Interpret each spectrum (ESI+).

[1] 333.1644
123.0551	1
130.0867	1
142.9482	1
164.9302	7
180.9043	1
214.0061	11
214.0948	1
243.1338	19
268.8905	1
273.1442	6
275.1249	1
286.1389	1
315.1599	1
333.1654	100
Best ion formula, uncertain: C14H25N2O7+. Elutes at 39 s.
Annotated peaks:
333.1654 = C14H25N2O7+ (precursor)
273.1442 = C12H21N2O5+ loss of C2H4O2
243.1338 = C11H19N2O4+ loss of C3H6O3
123.0551 = C6H7N2O+

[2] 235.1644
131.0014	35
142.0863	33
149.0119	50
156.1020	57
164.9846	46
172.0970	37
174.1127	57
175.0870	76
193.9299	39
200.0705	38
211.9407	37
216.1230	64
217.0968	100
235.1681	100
Low-mass fragments fit 174.1127 C8H16NO3+. Formula: undetermined. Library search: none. Elutes at 141 s.

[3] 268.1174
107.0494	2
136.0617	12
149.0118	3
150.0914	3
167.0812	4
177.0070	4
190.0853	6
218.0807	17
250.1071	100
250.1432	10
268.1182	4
Ion C13H18NO5+, likely [M+H]+ of C13H17NO5; structure open. Elutes at 149 s.
Annotated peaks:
268.1182 = C13H18NO5+ (precursor)
250.1071 = C13H16NO4+ loss of H2O
218.0807 = C12H12NO3+ loss of CH6O2
190.0853 = C11H12NO2+ loss of C2H6O3

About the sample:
Organism or sample type: Equus quagga boehmi
MS platform: Q Exactive
This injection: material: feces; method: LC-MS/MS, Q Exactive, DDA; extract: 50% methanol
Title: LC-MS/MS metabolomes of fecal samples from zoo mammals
Tags: Feces
MassIVE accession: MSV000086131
